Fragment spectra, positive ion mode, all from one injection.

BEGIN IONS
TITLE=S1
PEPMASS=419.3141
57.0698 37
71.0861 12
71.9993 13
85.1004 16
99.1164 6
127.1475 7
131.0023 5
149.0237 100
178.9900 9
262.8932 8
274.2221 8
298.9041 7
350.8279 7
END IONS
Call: Ranked ion formulas (unconfirmed): C26H43O4+ 0.79. If right, neutral C26H42O4, [M+H]+. If C26H43O4+: fragment formulas: 149.0237 C8H5O3+, 127.1475 C9H19+, 99.1164 C7H15+, 85.1004 C6H13+, 71.0861 C5H11+, 57.0698 C4H9+. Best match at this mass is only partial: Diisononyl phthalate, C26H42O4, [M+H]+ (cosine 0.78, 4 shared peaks). Elutes at 22.3 min.

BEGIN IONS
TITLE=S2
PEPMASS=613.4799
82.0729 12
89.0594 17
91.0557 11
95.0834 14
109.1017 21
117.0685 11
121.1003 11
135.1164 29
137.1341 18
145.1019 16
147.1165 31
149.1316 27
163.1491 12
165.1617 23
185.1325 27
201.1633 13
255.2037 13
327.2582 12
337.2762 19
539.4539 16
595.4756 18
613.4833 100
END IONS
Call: Ion formula probably C39H65O5+. Estimated probability 0.84. Elutes at 22.4 min.
Annotated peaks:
  109.1017 C8H13+
  117.0685 C9H9+
  121.1003 C9H13+
  135.1164 C10H15+
  145.1019 C11H13+
  147.1165 C11H15+
  149.1316 C11H17+
  163.1491 C12H19+
  185.1325 C14H17+
  201.1633 C15H21+
  595.4756 C39H63O4+
  613.4833 precursor

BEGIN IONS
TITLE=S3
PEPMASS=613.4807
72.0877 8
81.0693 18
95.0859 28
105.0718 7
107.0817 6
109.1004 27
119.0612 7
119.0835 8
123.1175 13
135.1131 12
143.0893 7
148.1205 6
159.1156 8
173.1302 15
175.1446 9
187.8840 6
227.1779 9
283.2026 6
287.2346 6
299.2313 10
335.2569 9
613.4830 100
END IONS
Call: Ion formula probably C39H65O5+. Elutes at 22.4 min.

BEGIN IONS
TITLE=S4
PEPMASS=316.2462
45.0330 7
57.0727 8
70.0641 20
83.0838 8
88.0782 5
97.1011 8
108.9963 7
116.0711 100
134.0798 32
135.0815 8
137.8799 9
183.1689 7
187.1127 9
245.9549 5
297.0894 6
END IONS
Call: Composition C17H34NO4+; not identified further. Likely class: Fatty Acyls. A better scan would help confirm this. Estimated probability 0.98. Elutes at 18.7 min.
Annotated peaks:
  45.0330 C2H5O+
  70.0641 C4H8N+
  97.1011 C7H13+
  116.0711 C5H10NO2+
  134.0798 C5H12NO3+

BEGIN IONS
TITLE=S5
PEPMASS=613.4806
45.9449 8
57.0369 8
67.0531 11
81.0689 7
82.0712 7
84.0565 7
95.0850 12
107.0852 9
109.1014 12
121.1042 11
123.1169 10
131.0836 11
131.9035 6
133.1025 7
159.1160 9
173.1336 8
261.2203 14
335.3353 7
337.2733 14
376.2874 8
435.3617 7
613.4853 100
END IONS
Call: Ion formula probably C39H65O5+. Elutes at 22.4 min.

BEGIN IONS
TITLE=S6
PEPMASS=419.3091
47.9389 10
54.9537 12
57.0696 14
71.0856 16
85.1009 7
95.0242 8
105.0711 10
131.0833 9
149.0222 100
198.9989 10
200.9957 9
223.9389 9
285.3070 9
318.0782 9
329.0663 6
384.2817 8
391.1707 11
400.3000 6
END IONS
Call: Ion formula probably C24H44NaO4+. A better scan would help confirm this. Elutes at 22.2 min.

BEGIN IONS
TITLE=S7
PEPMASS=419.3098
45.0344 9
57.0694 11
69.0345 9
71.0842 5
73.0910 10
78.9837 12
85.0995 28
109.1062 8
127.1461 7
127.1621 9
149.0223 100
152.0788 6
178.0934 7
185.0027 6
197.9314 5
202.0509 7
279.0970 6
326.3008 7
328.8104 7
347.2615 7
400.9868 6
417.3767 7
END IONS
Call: Ion formula probably C24H44NaO4+. Elutes at 22.4 min.

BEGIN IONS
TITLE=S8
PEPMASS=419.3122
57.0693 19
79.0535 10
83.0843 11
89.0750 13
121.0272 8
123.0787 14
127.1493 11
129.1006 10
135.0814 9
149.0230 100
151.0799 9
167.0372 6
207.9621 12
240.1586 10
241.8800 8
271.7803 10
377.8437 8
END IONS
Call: Low-mass fragments fit 135.0814 C9H11O+, 83.0843 C6H11+, 57.0693 C4H9+. Elutes at 22.4 min.

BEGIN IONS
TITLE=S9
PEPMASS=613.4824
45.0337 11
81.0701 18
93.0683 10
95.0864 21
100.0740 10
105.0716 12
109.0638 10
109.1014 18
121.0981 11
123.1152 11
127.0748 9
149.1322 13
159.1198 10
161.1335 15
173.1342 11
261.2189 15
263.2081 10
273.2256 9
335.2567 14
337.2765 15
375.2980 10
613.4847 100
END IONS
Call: Ion formula probably C39H65O5+. Elutes at 22.5 min.

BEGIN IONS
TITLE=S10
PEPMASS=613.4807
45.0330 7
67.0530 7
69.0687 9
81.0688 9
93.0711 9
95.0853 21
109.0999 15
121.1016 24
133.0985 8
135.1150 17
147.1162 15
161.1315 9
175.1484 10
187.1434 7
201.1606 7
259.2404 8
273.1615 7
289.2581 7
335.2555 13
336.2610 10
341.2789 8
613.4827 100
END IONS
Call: C39H65O5+; most likely C39H64O5 as [M+H]+. No structure assigned. Estimated probability 0.82. Elutes at 22.5 min.
Annotated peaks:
  45.0330 C2H5O+
  67.0530 C5H7+
  69.0687 C5H9+
  81.0688 C6H9+
  95.0853 C7H11+
  109.0999 C8H13+
  121.1016 C9H13+
  147.1162 C11H15+
  161.1315 C12H17+
  175.1484 C13H19+
  259.2404 C19H31+
  273.1615 C21H21+
  335.2555 C21H35O3+
  613.4827 precursor

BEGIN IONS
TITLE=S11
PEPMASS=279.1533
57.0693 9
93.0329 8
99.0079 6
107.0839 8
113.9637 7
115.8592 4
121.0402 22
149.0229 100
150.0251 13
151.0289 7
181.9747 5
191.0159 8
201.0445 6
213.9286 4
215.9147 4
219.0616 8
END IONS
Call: Ion formula probably C14H24NaO4+. A better scan would help confirm this. Elutes at 20.4 min.

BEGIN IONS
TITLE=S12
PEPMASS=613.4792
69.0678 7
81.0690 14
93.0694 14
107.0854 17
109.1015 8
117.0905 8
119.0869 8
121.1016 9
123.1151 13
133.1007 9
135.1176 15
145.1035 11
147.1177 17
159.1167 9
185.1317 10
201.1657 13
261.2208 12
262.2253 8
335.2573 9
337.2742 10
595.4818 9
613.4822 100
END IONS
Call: C39H65O5+; most likely C39H64O5 as [M+H]+. No structure assigned. Elutes at 22.5 min.

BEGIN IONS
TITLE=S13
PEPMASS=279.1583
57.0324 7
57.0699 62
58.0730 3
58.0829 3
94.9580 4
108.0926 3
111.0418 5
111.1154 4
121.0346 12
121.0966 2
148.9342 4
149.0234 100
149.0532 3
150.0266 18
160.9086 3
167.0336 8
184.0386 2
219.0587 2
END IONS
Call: C16H23O4+; most likely C16H22O4 as [M+H]+. No structure assigned. Likely class: Benzene and substituted derivatives. A better scan would help confirm this. Estimated probability 0.89. Elutes at 20.2 min.
Annotated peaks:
  57.0324 C3H5O+
  57.0699 C4H9+
  149.0234 C8H5O3+
  167.0336 C8H7O4+
Possible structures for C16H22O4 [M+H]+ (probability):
  Diisobutyl phthalate, CC(C)COC(=O)c1ccccc1C(=O)OCC(C)C (0.14)
  Butyl isobutyl phthalate, CCCCOC(=O)c1ccccc1C(=O)OCC(C)C (0.07)
  O=C1CCC2(CC1)OOC1(O2)C2CC3CC(C2)CC1C3 (0.07)
  Octyl hydrogen phthalate, CCCCCCCCOC(=O)c1ccccc1C(=O)O (0.06)
  Dibutyl phthalate, CCCCOC(=O)c1ccccc1C(=O)OCCCC (0.05)
  not listed (0.61)

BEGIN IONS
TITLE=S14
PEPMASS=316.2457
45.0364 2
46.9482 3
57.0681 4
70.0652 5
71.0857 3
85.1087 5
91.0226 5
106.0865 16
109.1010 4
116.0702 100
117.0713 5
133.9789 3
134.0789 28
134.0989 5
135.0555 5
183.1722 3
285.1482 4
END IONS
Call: Ion formula probably C17H34NO4+. A better scan would help confirm this. Estimated probability 0.75. Elutes at 18.7 min.
Annotated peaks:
  70.0652 C4H8N+
  106.0865 C4H12NO2+
  109.1010 C8H13+
  116.0702 C5H10NO2+

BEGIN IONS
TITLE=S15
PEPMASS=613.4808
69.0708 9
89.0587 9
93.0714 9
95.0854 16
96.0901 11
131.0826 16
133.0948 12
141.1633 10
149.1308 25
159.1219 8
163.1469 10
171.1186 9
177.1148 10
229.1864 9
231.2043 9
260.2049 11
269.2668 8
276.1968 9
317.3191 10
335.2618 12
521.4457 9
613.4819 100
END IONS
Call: Composition C39H65O5+; not identified further. A better scan would help confirm this. Elutes at 22.2 min.

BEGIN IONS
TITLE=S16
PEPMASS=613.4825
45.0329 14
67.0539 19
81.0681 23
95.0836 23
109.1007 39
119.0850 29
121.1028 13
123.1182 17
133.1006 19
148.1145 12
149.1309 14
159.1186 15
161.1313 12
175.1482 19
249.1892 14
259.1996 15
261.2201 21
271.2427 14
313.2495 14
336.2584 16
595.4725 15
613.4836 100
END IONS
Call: Ion formula probably C39H65O5+. Elutes at 22.4 min.

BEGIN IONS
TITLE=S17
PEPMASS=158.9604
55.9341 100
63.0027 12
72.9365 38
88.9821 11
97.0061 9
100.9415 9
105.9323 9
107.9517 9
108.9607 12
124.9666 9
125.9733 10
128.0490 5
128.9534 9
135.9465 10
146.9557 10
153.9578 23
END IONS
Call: Reads as inorganic or metal-containing ion. Estimated probability 0.80. Elutes at 17.3 min.

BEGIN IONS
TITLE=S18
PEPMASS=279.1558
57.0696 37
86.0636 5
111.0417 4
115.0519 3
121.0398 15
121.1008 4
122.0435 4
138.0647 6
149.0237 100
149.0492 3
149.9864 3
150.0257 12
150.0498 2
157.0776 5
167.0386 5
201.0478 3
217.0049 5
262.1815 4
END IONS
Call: Ion formula probably C14H24NaO4+. Elutes at 20.2 min.

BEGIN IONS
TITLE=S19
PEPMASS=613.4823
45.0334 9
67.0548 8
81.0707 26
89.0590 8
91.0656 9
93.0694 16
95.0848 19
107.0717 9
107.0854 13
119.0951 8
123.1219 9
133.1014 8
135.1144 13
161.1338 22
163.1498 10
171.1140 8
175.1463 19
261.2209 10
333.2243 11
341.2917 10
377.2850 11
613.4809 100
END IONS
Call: Ion formula probably C39H65O5+. Elutes at 22.2 min.

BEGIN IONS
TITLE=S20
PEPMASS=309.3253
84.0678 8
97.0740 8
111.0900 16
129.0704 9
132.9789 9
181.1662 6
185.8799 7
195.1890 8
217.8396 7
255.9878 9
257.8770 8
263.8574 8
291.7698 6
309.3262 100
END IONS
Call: C20H41N2+; most likely C20H40N2 as [M+H]+. No structure assigned. Elutes at 17.6 min.

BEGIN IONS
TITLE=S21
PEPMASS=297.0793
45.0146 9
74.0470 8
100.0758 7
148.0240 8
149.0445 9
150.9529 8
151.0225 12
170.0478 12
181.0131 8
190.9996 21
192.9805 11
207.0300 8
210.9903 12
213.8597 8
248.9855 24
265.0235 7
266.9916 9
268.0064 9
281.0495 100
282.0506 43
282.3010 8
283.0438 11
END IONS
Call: Likely Fluzinamide, CNC(=O)N1CC(Oc2cccc(C(F)(F)F)c2)C1 or a close isomer (C12H13F3N2O2, [M+Na]+). A better scan would help confirm this. Estimated probability 0.73. Elutes at 20.4 min.
Annotated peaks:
  45.0146 C2H2F+
  100.0758 C5H10NO+
  170.0478 C7H7FN2O2+•
  281.0495 C11H9F3N2NaO2+
Possible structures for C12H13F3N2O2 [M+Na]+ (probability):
  Fluzinamide, CNC(=O)N1CC(Oc2cccc(C(F)(F)F)c2)C1 (0.40)
  not listed (0.60)

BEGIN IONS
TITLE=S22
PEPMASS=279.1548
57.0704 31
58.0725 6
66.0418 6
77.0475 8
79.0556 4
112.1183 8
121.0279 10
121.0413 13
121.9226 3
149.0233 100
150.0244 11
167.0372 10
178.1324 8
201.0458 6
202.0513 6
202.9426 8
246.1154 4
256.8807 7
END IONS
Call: Composition C14H24NaO4+; not identified further. A better scan would help confirm this. Elutes at 20.1 min.

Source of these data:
Organism: Nepenthes x ventrata
Mass spectrometer: Bruker Daltonics maXis series
Preparation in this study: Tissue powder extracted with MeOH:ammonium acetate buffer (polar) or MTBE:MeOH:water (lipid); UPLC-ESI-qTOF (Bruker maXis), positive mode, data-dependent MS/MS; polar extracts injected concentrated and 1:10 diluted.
Run details: time: 72 h; method: diluted 1:10 injection, positive mode; treatment: fed Drosophila melanogaster; extract: polar (methanol buffer); material: pitcher tissue
Title: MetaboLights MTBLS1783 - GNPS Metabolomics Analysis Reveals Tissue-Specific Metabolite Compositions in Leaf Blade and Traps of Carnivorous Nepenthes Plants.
Keywords: GNPS Metabolomics MetaboLights
MassIVE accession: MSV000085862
